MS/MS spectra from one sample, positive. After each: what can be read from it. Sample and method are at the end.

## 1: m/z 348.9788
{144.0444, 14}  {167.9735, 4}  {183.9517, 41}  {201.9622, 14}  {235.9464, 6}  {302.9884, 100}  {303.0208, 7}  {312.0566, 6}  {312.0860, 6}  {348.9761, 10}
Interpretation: Reads as inorganic or metal-containing ion. tR 6.4 min.

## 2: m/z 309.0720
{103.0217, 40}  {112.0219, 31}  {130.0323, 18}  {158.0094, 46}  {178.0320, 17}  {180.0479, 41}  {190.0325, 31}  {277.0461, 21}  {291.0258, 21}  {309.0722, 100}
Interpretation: C14H17N2O2S2+; most likely C14H16N2O2S2 as [M+H]+. No structure assigned. tR 6.4 min.
Peak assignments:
  103.0217: C4H7OS+
  112.0219: C5H6NS+
  130.0323: C5H8NOS+
  158.0094: C6H8NS2+
  178.0320: C9H8NOS+
  180.0479: C9H10NOS+
  190.0325: C10H8NOS+
  309.0722: precursor

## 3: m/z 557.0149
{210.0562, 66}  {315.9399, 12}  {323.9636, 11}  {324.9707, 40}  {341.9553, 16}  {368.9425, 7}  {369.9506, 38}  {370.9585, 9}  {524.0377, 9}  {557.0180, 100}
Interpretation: Reads as inorganic or metal-containing ion. tR 6.4 min.

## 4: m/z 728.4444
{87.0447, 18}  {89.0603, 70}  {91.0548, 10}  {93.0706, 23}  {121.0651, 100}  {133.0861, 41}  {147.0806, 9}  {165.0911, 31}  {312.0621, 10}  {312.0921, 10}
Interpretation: [M+NH4]+ of C34H62O15; best candidate, uncertain: OCCOCCOCCOCCOCCOCCOCCOCCOCCOCCOCCOCCOCCOCCOc1ccccc1. Likely class: Phenol ethers. tR 6.5 min.
Structure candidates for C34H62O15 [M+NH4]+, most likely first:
  0.63 OCCOCCOCCOCCOCCOCCOCCOCCOCCOCCOCCOCCOCCOCCOc1ccccc1
  0.37 something else
Peak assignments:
  87.0447: C4H7O2+
  89.0603: C4H9O2+
  91.0548: C7H7+
  93.0706: C7H9+
  121.0651: C8H9O+
  133.0861: C6H13O3+
  147.0806: C10H11O+
  165.0911: C10H13O2+

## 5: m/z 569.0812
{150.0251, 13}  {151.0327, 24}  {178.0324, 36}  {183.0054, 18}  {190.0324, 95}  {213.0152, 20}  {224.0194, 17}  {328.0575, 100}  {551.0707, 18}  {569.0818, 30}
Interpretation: Neutral losses: H2O to 551.0707. Ranked ion formulas (unconfirmed): C24H26ClN2O8S2+ (100% of fragment height). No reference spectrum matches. tR 6.8 min.

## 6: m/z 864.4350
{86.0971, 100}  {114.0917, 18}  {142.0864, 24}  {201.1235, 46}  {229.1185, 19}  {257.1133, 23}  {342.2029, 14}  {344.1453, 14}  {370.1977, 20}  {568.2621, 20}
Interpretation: C40H62N7O14+; most likely C40H61N7O14 as [M+H]+. No structure assigned. Likely class: Carboxylic acids and derivatives. tR 6.5 min.
Peak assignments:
  86.0971: C5H12N+
  114.0917: C6H12NO+
  142.0864: C7H12NO2+
  201.1235: C9H17N2O3+
  229.1185: C10H17N2O4+
  257.1133: C11H17N2O5+
  342.2029: C16H28N3O5+
  370.1977: C17H28N3O6+

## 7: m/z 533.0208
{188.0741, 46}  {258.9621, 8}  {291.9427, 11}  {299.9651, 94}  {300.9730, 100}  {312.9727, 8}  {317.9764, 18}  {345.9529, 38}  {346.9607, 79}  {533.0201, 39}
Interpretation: Reads as inorganic or metal-containing ion. tR 6.2 min.

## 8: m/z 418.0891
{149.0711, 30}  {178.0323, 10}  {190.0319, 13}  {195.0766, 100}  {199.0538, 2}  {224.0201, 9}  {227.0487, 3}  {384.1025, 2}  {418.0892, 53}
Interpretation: Tentative composition C19H20N3O4S2+. tR 6.2 min.
Peak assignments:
  149.0711: C8H9N2O+
  178.0323: C9H8NOS+
  190.0319: C10H8NOS+
  195.0766: C9H11N2O3+
  224.0201: C10H10NOS2+
  418.0892: precursor

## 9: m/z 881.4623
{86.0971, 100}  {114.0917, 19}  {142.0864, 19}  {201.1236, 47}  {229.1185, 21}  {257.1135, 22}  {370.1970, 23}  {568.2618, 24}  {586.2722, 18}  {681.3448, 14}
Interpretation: Tentative composition C40H65N8O14+. This ion alone may not settle the call. tR 6.5 min.
Peak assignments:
  86.0971: C5H12N+
  114.0917: C6H12NO+
  142.0864: C7H12NO2+
  201.1236: C9H17N2O3+
  229.1185: C10H17N2O4+
  257.1135: C11H17N2O5+

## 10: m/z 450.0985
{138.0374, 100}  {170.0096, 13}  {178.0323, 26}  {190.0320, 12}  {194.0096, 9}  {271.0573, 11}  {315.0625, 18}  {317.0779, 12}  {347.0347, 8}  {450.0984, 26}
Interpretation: Small ions: 170.0096 C6H4NO5+. Ranked ion formulas (unconfirmed): C19H20N3O8S+ (94% of fragment height). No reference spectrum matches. tR 6.5 min.

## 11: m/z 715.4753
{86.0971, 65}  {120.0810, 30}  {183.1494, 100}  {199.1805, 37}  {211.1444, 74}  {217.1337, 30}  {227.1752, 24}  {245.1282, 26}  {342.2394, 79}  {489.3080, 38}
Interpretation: Small ions: 120.0810 C8H10N+, 86.0971 C5H12N+. No formula scored well. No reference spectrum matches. tR 6.1 min.

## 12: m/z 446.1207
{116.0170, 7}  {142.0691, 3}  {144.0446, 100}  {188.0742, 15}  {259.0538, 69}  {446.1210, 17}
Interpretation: Ranked ion formulas (unconfirmed): C21H24N3O4S2+ (96% of fragment height). Top candidate: [M+H]+ of C21H23N3O4S2. If C21H24N3O4S2+: peaks explained: 259.0538 C13H11N2O2S+, 188.0742 C8H14NO2S+, 144.0446 C9H6NO+, 116.0170 C4H6NOS+. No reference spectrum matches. tR 6.7 min.

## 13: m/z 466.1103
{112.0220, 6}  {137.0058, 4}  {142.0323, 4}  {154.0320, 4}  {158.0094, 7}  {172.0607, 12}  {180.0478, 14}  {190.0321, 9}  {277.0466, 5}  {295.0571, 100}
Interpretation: Ranked ion formulas (unconfirmed): C20H24N3O6S2+ (100% of fragment height). Top candidate: [M+H]+ of C20H23N3O6S2. If C20H24N3O6S2+: peaks explained: 295.0571 C13H15N2O2S2+, 190.0321 C10H8NOS+, 180.0478 C9H10NOS+, 172.0607 C7H10NO4+, 154.0320 C7H8NOS+, 142.0323 C6H8NOS+, 137.0058 C7H5OS+, 112.0220 C5H6NS+. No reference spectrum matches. tR 6.2 min.

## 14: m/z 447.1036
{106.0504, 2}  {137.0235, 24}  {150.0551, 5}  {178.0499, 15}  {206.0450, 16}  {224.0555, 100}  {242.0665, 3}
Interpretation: Tentative composition C20H19N2O10+. tR 6.2 min.
Peak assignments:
  137.0235: C7H5O3+
  150.0551: C8H8NO2+
  178.0499: C9H8NO3+
  206.0450: C10H8NO4+
  224.0555: C10H10NO5+

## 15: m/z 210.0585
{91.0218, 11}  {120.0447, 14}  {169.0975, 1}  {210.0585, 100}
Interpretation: [M+H]+ of C10H11NO2S; best candidate, uncertain: Aerugine, OCC1CSC(c2ccccc2O)=N1. tR 6.1 min.
Structure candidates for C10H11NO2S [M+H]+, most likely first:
  0.61 Aerugine, OCC1CSC(c2ccccc2O)=N1
  0.39 something else
Peak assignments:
  91.0218: C3H7OS+
  120.0447: C7H6NO+
  210.0585: precursor

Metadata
Sample origin: Escherichia coli
MS platform: Q Exactive
Method: with iron addition
Treatment: domoic acid
Material: culture extract
Strain: Nissle
Project: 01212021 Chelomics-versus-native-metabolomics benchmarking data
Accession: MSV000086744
